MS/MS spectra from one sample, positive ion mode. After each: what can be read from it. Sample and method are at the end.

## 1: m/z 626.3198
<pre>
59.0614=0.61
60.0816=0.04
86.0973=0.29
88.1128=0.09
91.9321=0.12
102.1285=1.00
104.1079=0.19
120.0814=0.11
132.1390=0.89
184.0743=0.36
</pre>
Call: By mass alone: 132.1390 C7H18NO+, 120.0814 C8H10N+, 104.1079 C5H14NO+, 102.1285 C6H16N+, 88.1128 C5H14N+, 86.0973 C5H12N+, 59.0614 C2H7N2+. Possible markers: 104.1079 (choline). Eluted at 140 s.

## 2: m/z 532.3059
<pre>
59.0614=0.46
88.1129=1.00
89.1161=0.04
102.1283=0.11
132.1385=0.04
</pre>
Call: By mass alone: 102.1283 C6H16N+, 88.1129 C5H14N+, 59.0614 C2H7N2+. Eluted at 150 s.

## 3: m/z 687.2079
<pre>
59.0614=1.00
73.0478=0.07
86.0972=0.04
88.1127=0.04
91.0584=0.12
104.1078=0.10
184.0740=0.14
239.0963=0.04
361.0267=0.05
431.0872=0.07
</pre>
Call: By mass alone: 104.1078 C5H14NO+, 59.0614 C2H7N2+. Eluted at 178 s.

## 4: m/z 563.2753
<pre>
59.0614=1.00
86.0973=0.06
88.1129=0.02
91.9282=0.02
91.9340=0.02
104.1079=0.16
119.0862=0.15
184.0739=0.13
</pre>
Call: By mass alone: 119.0862 C9H11+, 104.1079 C5H14NO+, 86.0973 C5H12N+, 59.0614 C2H7N2+. Possible markers: 104.1079 (choline). Eluted at 189 s.

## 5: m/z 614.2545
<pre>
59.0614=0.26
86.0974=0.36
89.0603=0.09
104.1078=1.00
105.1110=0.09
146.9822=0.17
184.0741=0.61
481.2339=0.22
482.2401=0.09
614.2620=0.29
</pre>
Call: By mass alone: 104.1078 C5H14NO+, 89.0603 C4H9O2+, 86.0974 C5H12N+, 59.0614 C2H7N2+. Possible markers: 104.1078 (choline). Eluted at 190 s.

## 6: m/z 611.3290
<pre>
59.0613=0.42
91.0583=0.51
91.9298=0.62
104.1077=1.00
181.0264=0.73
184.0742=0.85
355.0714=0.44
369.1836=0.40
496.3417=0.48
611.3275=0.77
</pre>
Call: By mass alone: 104.1077 C5H14NO+, 59.0613 C2H7N2+. Possible markers: 104.1077 (choline). Eluted at 237 s.

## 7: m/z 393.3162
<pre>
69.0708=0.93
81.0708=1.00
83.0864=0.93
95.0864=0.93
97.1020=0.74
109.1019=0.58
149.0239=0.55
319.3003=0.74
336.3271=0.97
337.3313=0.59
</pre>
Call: Ion formula probably C28H41O+. This spectrum alone may not be enough to confirm it. (p = 0.63). Eluted at 271 s.
Peak formulas, by exact mass: 69.0708: C5H9+; 81.0708: C6H9+; 83.0864: C6H11+; 95.0864: C7H11+; 97.1020: C7H13+; 109.1019: C8H13+

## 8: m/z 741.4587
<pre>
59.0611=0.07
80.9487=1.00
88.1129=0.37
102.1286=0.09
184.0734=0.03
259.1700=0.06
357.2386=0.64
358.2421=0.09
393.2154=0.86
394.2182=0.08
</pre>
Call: By mass alone: 102.1286 C6H16N+, 88.1129 C5H14N+, 59.0611 C2H7N2+. Eluted at 315 s.

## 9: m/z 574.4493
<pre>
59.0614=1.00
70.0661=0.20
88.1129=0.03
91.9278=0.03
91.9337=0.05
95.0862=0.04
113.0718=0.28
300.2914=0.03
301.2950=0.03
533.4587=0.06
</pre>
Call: By mass alone: 113.0718 C5H9N2O+, 70.0661 C4H8N+, 59.0614 C2H7N2+. Possible markers: 70.0661 (proline immonium). Eluted at 353 s.

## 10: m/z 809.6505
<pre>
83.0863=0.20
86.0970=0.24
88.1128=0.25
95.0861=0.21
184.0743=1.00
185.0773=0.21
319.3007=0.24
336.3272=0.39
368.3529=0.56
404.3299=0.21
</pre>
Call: By mass alone: 95.0861 C7H11+, 88.1128 C5H14N+, 86.0970 C5H12N+, 83.0863 C6H11+. Eluted at 373 s.

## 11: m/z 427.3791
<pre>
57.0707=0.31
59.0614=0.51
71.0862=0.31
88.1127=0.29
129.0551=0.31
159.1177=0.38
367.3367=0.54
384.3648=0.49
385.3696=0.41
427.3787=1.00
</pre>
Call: Ion formula probably C26H51O4+. (p = 0.54). Eluted at 425 s.
Peak formulas, by exact mass: 57.0707: C4H9+; 71.0862: C5H11+; 129.0551: C6H9O3+; 159.1177: C12H15+; 385.3696: C24H49O3+; 427.3787: C26H51O4+ precursor

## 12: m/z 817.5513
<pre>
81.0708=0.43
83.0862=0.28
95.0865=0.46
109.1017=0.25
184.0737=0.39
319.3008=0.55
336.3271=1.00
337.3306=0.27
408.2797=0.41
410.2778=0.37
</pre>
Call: By mass alone: 109.1017 C8H13+, 95.0865 C7H11+, 83.0862 C6H11+, 81.0708 C6H9+. Eluted at 433 s.

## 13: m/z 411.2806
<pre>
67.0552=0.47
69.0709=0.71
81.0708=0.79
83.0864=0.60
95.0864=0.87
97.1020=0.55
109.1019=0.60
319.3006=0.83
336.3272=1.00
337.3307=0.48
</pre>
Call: By mass alone: 109.1019 C8H13+, 97.1020 C7H13+, 95.0864 C7H11+, 83.0864 C6H11+, 81.0708 C6H9+, 69.0709 C5H9+, 67.0552 C5H7+. Eluted at 434 s.

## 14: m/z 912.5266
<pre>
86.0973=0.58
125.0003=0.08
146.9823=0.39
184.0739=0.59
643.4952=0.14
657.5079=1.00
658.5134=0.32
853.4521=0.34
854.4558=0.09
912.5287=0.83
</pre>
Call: By mass alone: 86.0973 C5H12N+. Eluted at 574 s.

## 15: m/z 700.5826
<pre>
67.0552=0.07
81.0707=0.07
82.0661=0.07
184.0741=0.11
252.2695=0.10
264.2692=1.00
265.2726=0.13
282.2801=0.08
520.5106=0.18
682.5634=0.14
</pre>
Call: By mass alone: 82.0661 C5H8N+, 81.0707 C6H9+, 67.0552 C5H7+. Eluted at 746 s.

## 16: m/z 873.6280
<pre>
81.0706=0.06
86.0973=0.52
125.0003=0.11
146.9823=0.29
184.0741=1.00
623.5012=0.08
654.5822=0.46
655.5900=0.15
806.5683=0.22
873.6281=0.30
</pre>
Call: By mass alone: 86.0973 C5H12N+, 81.0706 C6H9+. Eluted at 764 s.

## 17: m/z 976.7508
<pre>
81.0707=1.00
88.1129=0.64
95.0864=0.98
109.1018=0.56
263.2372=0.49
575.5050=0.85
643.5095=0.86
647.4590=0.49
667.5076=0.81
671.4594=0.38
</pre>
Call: By mass alone: 109.1018 C8H13+, 95.0864 C7H11+, 88.1129 C5H14N+, 81.0707 C6H9+. Eluted at 943 s.

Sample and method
Organism or sample type: Homo sapiens
Instrument: Q-Exactive
Preparation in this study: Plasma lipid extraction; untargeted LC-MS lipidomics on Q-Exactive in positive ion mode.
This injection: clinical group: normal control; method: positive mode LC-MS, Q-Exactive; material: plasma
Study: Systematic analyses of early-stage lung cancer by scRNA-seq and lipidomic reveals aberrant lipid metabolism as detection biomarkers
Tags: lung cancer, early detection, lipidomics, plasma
